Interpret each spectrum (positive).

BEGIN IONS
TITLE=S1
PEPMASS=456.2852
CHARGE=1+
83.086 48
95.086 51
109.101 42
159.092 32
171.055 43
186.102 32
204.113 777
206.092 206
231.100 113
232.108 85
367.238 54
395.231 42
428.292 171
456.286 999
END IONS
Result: Neutral losses: CO to 428.292. Fragments with one fitting formula: 109.101 C8H13+, 95.086 C7H11+, 83.086 C6H11+. Candidate ion formulas, none certain: C26H38N3O4+ (score 0.40, explains 94%). Elutes at 50.5 min.

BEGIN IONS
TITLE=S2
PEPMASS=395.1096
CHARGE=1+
69.034 363 C4H5O+
72.084 44
118.082 49
130.049 49 C5H8NO3+
196.025 999 C9H10NS2+ (C9H13NO4 lost)
222.041 58 C11H12NS2+ (C7H11NO4 lost)
233.088 109
234.094 67 C13H16NOS+ (C5H7NO3S lost)
249.050 61 C12H13N2S2+ (C6H10O4 lost)
250.034 225 C12H12NOS2+ (C6H11NO3 lost)
251.101 46 C12H15N2O4+ (C6H8S2 lost)
264.049 54
266.067 95 C13H16NOS2+ (C5H7NO3 lost)
267.061 76 C12H15N2OS2+ (C6H8O3 lost)
END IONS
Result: Likely formula C18H22N2O4S2 ([M+H]+, ion C18H23N2O4S2+). Elutes at 48.2 min.

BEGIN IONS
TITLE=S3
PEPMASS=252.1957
70.066 40 C4H8N+ (C11H18O2 lost)
86.097 593 C5H12N+ (C10H14O2 lost)
91.883 55
98.060 83 C5H8NO+ (C10H18O lost)
196.206 247 C13H26N+ (C2O2 lost)
206.189 84 C14H24N+ (CH2O2 lost)
211.144 999
224.200 323 C14H26NO+ (CO lost)
234.185 195 C15H24NO+ (H2O lost)
252.195 172 C15H26NO2+ precursor
END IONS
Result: Best ion formula, uncertain: C15H26NO2+. Elutes at 49.0 min.

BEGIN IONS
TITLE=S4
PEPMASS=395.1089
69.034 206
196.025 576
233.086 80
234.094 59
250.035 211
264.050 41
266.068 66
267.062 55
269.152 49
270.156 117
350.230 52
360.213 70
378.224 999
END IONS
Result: Best ion formula, uncertain: C18H23N2O4S2+. Elutes at 50.6 min.

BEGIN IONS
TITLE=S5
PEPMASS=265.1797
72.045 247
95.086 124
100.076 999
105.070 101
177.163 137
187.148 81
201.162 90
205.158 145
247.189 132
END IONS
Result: Best ion formula, uncertain: C16H25O3+. The call may need more than this one scan. Much of the strong signal is not assigned to this ion. Elutes at 48.7 min.

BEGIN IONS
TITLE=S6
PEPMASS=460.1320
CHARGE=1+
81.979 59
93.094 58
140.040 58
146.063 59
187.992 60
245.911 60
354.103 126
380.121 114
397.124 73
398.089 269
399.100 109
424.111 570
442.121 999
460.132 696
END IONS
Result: Neutral losses: H2O to 442.121, 2 H2O to 424.111. Elutes at 49.3 min.

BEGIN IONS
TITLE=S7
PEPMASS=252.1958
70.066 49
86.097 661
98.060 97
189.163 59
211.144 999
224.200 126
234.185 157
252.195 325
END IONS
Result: Best ion formula, uncertain: C15H26NO2+. Elutes at 49.9 min.

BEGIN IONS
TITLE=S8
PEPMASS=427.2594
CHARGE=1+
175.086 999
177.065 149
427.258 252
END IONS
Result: Candidate ion formulas, none certain: C25H35N2O4+ (score 0.59, explains 90%). If right, neutral C25H34N2O4, [M+H]+. If C25H35N2O4+: peaks explained: 177.065 C9H9N2O2+, 175.086 C10H11N2O+. Elutes at 50.4 min.

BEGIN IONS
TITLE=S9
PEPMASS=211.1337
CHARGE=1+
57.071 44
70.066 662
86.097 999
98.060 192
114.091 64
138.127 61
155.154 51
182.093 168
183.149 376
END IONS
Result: Fragments with one fitting formula: 86.097 C5H12N+. Often a marker: 86.097 (leucine or isoleucine immonium); isomers are possible. Elutes at 48.8 min.

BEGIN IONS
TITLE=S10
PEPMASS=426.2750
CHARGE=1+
161.070 31 C9H9N2O+
175.086 279 C10H11N2O+
177.065 151 C9H9N2O2+
206.189 45 C14H24N+
232.205 179 C16H26N+ (C9H10N2O3 lost)
234.184 60 C15H24NO+ (C10H12N2O2 lost)
248.201 43 C16H26NO+ (C9H10N2O2 lost)
303.206 53 C18H27N2O2+ (C7H9NO lost)
318.205 98 C19H28NO3+ (C6H8N2 lost)
380.268 54 C24H34N3O+ (CH2O2 lost)
394.247 231 C24H32N3O2+ (CH4O lost)
408.264 215 C25H34N3O2+ (H2O lost)
409.248 55 C25H33N2O3+ (NH3 lost)
426.274 999 C25H36N3O3+ precursor
END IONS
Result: Best ion formula, uncertain: C25H36N3O3+. This scan alone may not settle the call. Elutes at 49.7 min.

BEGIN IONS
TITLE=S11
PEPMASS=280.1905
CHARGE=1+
91.882 40
97.964 40
103.892 38
164.071 117 C9H10NO2+ (C7H16O lost)
188.107 41
238.181 46 C14H24NO2+ (C2H2O lost)
262.181 163 C16H24NO2+ (H2O lost)
262.215 57
280.190 999 C16H26NO3+ precursor
END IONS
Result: Best ion formula, uncertain: C16H26NO3+. Elutes at 48.8 min.
Possible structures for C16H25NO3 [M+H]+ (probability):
  CC1CC(O)C2(CCCN3CCCC32)C2CC(=O)OC12 0.05
  CCCCC(O)(CC)CN(C)c1ccc(C(=O)O)cc1 (in silico) 0.04
  CC1CC(O)C23CCCN4CCCC42C(=O)CC3C1O 0.04
  something else 0.87

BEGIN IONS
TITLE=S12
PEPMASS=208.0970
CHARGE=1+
120.081 999 C8H10N+ (C3H4O3 lost)
136.075 65 C8H10NO+ (C3H4O2 lost)
162.091 138 C10H12NO+ (CH2O2 lost)
166.086 293 C9H12NO2+ (C2H2O lost)
END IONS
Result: Tentatively N-acetylphenylalanine, CC(=O)NC(Cc1ccccc1)C(=O)O (C11H13NO3, [M+H]+). Likely class: Carboxylic acids and derivatives. Elutes at 50.3 min.
Possible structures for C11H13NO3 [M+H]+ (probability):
  N-acetylphenylalanine, CC(=O)NC(Cc1ccccc1)C(=O)O 0.61
  something else 0.39

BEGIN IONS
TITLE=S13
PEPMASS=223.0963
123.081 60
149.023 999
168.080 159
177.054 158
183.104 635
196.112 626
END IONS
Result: Likely Diethyl phthalate, CCOC(=O)c1ccccc1C(=O)OCC (C12H14O4, [M+H]+). Elutes at 49.5 min.

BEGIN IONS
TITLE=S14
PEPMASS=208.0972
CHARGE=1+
120.081 999 C8H10N+ (C3H4O3 lost)
136.075 47 C8H10NO+ (C3H4O2 lost)
162.091 143 C10H12NO+ (CH2O2 lost)
166.086 289 C9H12NO2+ (C2H2O lost)
END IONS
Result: Tentatively N-acetylphenylalanine, CC(=O)NC(Cc1ccccc1)C(=O)O (C11H13NO3, [M+H]+). Likely class: Carboxylic acids and derivatives. Elutes at 49.9 min.
Possible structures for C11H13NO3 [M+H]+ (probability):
  N-acetylphenylalanine, CC(=O)NC(Cc1ccccc1)C(=O)O 0.61
  something else 0.39

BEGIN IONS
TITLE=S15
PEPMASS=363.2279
69.034 199 C4H5O+
100.076 131 C5H10NO+
132.048 169
144.065 94 C6H10NO3+
150.036 59
152.054 63
176.037 124
189.908 51
204.048 53
218.063 125
220.078 97
317.221 358 C19H29N2O2+ (CH2O2 lost)
345.217 145 C20H29N2O3+ (H2O lost)
363.227 999 C20H31N2O4+ precursor
END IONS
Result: Best ion formula, uncertain: C20H31N2O4+. Elutes at 48.2 min.

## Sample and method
Organism: Streptomyces coelicolor
Instrument: Diones UltiMate 3000
Study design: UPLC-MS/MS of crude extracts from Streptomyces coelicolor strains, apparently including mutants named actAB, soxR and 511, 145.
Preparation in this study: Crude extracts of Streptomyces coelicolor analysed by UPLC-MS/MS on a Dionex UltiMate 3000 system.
Dataset: Streptomyces data August 2019
